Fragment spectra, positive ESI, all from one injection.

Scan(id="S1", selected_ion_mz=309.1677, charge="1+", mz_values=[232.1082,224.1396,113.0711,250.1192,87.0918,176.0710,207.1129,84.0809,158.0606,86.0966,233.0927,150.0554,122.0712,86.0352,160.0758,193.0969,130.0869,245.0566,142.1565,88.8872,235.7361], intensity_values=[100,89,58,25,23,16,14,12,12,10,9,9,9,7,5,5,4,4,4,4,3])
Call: Small ions: 122.0712 C6H8N3+, 113.0711 C5H9N2O+, 87.0918 C4H11N2+, 86.0966 C5H12N+, 84.0809 C5H10N+. Tentative formulas, best first: C13H21N6O3+ (92% of fragment height). Retention time: 45 s.

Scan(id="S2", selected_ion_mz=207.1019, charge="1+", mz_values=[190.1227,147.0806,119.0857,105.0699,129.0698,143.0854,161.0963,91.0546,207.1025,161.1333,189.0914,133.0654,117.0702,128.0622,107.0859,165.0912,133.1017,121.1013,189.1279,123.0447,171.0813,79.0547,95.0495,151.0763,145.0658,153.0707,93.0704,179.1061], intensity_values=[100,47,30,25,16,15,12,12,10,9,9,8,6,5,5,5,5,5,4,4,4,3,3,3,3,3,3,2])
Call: The ion is C12H15O3+. Retention time: 124 s.
Peaks:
- 207.1025: C12H15O3+ (precursor)
- 189.0914: C12H13O2+ (loss of H2O)
- 165.0912: C10H13O2+ (loss of C2H2O)
- 161.0963: C11H13O+ (loss of CH2O2)
- 147.0806: C10H11O+ (loss of C2H4O2)
- 143.0854: C11H11+ (loss of CH2O2 + H2O)
- 133.1017: C10H13+ (loss of C2H2O3)
- 133.0654: C9H9O+ (loss of C3H6O2)
- 129.0698: C10H9+ (loss of C2H6O3)
- 121.1013: C9H13+ (loss of C3H2O3)
- 119.0857: C9H11+ (loss of C3H4O3)
- 117.0702: C9H9+ (loss of C3H6O3)
- 107.0859: C8H11+
- 105.0699: C8H9+
- 91.0546: C7H7+

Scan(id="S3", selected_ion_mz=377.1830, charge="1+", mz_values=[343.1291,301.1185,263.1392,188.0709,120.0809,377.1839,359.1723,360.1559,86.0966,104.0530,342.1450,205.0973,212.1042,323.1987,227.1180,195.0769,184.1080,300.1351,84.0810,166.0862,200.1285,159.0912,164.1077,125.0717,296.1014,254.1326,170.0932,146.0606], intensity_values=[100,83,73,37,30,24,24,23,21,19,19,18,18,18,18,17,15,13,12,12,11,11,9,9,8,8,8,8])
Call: The ion is C18H25N4O5+. Retention time: 127 s.
Peaks:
- 377.1839: C18H25N4O5+ (precursor)
- 360.1559: C18H22N3O5+ (loss of NH3)
- 359.1723: C18H23N4O4+ (loss of H2O)
- 342.1450: C18H20N3O4+ (loss of H2O + NH3)
- 301.1185: C16H17N2O4+ (loss of C2H8N2O)
- 300.1351: C16H18N3O3+ (loss of C2H7NO2)
- 263.1392: C14H19N2O3+
- 227.1180: C14H15N2O+
- 205.0973: C11H13N2O2+
- 200.1285: C10H18NO3+
- 195.0769: C9H11N2O3+
- 188.0709: C11H10NO2+
- 184.1080: C8H14N3O2+
- 170.0932: C7H12N3O2+
- 166.0862: C9H12NO2+
- 164.1077: C10H14NO+
- 159.0912: C10H11N2+
- 146.0606: C9H8NO+
- 125.0717: C6H9N2O+
- 120.0809: C8H10N+
- 86.0966: C5H12N+
- 84.0810: C5H10N+

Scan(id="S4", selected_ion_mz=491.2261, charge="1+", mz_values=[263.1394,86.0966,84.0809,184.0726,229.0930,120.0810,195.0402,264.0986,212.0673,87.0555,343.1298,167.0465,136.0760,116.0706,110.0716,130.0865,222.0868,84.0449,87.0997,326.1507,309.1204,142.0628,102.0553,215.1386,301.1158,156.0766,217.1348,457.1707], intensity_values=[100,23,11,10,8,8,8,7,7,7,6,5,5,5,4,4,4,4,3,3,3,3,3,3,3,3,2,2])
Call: Small ions: 136.0760 C8H10NO+, 120.0810 C8H10N+, 87.0555 C3H7N2O+, 86.0966 C5H12N+, 84.0809 C5H10N+. Retention time: 127 s.

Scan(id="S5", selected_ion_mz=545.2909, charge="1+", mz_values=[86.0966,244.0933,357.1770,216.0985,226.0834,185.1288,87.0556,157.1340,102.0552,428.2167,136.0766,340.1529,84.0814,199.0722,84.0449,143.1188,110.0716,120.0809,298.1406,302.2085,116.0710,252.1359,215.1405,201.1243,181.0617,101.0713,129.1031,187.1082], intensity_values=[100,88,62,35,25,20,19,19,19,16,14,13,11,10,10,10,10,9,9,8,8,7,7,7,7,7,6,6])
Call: Ion C23H41N6O9+, likely [M+H]+ of C23H40N6O9; structure open. Class: Carboxylic acids and derivatives. Retention time: 127 s.
Peaks:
- 357.1770: C15H25N4O6+
- 340.1529: C17H24O7+•
- 302.2085: C14H28N3O4+
- 298.1406: C13H20N3O5+
- 244.0933: C9H14N3O5+
- 216.0985: C8H14N3O4+
- 201.1243: C9H17N2O3+
- 187.1082: C8H15N2O3+
- 185.1288: C9H17N2O2+
- 181.0617: C8H9N2O3+
- 157.1340: C8H17N2O+
- 143.1188: C7H15N2O+
- 136.0766: C8H10NO+
- 129.1031: C6H13N2O+
- 120.0809: C8H10N+
- 116.0710: C5H10NO2+
- 110.0716: C5H8N3+
- 102.0552: C4H8NO2+
- 101.0713: C4H9N2O+
- 87.0556: C3H7N2O+
- 86.0966: C5H12N+
- 84.0814: C5H10N+
- 84.0449: C4H6NO+

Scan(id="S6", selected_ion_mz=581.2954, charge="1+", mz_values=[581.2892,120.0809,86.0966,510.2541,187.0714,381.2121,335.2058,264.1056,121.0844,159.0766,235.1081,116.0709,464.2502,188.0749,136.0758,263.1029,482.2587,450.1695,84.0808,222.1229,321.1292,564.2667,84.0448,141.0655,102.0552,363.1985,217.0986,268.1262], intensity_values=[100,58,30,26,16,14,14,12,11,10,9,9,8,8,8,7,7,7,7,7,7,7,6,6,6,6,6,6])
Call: Small ions: 159.0766 C6H11N2O3+, 136.0758 C8H10NO+, 120.0809 C8H10N+, 116.0709 C5H10NO2+, 102.0552 C4H8NO2+, 86.0966 C5H12N+, 84.0808 C5H10N+, 84.0448 C4H6NO+. Commonly read as 120.0809 (phenylalanine immonium), 86.0966 (leucine or isoleucine immonium), though other structures fit. Retention time: 129 s.

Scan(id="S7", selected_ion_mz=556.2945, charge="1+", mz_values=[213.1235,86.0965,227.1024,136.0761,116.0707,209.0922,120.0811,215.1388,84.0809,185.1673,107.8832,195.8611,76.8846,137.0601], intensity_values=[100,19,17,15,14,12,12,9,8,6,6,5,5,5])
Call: Small ions: 136.0761 C8H10NO+, 120.0811 C8H10N+, 116.0707 C5H10NO2+, 86.0965 C5H12N+, 84.0809 C5H10N+. Commonly read as 136.0761 (tyrosine immonium), 86.0965 (leucine or isoleucine immonium), though other structures fit. Tentative formulas, best first: C30H43N3O5P+ (82% of fragment height); C31H43ClN3O4+ (82% of fragment height). Retention time: 133 s.

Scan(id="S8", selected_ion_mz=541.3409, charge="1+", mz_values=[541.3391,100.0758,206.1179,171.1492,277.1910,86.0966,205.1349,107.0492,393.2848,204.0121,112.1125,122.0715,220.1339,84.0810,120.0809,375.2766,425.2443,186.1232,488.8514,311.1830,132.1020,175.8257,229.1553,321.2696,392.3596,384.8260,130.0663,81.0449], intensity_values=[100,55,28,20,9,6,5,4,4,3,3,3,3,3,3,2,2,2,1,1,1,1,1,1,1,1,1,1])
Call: Ion C30H45N4O5+, likely [M+H]+ of C30H44N4O5; structure open. Class: Phenols. Retention time: 133 s.
Structure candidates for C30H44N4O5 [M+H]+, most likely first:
- CC(=O)NCCCNCCCCN(CCCNC(=O)CCc1ccc(O)cc1)C(=O)CCc1ccc(O)cc1 (in silico) 20%
- other 80%
Peaks:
- 541.3391: C30H45N4O5+ (precursor)
- 277.1910: C16H25N2O2+
- 220.1339: C13H18NO2+
- 206.1179: C12H16NO2+
- 171.1492: C9H19N2O+
- 122.0715: C6H8N3+
- 120.0809: C8H10N+
- 112.1125: C7H14N+
- 107.0492: C7H7O+
- 100.0758: C5H10NO+
- 86.0966: C5H12N+
- 84.0810: C5H10N+

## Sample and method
Species: Mus musculus
Mass spectrometer: Q Exactive
Preparation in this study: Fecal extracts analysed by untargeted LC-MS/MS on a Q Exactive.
Treatment: BSH inactive (BSH-)
Material: feces
Medium: high-fat diet
Title: BSH diet mouse fecal QE
MassIVE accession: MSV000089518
